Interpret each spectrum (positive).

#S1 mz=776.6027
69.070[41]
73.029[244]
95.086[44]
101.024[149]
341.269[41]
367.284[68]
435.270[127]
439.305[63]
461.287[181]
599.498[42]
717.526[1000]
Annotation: Best ion formula, uncertain: C44H83NNaO8+. RT 6.6 min.
Peaks: 717.526 C41H74NaO8+ loss of C3H9N | 461.287 C25H42NaO6+ | 439.305 C25H43O6+ | 367.284 C22H39O4+ | 341.269 C20H37O4+ | 101.024 C4H5O3+ | 95.086 C7H11+ | 73.029 C3H5O2+ | 69.070 C5H9+

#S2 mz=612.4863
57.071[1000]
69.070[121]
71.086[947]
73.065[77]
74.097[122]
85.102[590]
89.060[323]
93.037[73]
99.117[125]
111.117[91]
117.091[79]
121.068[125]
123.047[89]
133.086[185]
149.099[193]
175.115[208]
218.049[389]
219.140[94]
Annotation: Low-mass fragments fit 133.086 C6H13O3+, 117.091 C6H13O2+, 111.117 C8H15+, 99.117 C7H15+, 89.060 C4H9O2+, 85.102 C6H13+, 74.097 C4H12N+, 73.065 C4H9O+, 69.070 C5H9+. Often a marker: 133.086 (polyethylene glycol unit), 89.060 (polyethylene glycol unit); isomers are possible. RT 6.7 min.

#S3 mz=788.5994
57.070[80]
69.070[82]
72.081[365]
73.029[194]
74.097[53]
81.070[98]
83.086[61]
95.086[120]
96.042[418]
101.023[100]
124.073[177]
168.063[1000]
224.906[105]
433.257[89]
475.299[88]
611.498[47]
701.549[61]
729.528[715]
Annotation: Best ion formula, uncertain: C45H83NNaO8+. RT 6.6 min.
Peaks: 729.528 C42H74NaO8+ loss of C3H9N | 433.257 C23H38NaO6+ | 168.063 C6H11NNaO3+ | 124.073 C5H11NNaO+ | 101.023 C4H5O3+ | 96.042 C3H7NNaO+ | 95.086 C7H11+ | 83.086 C6H11+ | 81.070 C6H9+ | 74.097 C4H12N+ | 73.029 C3H5O2+ | 72.081 C4H10N+ | 69.070 C5H9+ | 57.070 C4H9+

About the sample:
Species: Bacillus subtilis
Instrument: Q Exactive HF
Study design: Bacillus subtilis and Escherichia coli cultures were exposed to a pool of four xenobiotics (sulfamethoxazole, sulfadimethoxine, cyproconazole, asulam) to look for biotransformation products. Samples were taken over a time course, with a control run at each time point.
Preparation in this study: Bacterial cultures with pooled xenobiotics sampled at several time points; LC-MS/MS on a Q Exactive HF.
This injection: method: Q Exactive HF; time: time point 0
Project: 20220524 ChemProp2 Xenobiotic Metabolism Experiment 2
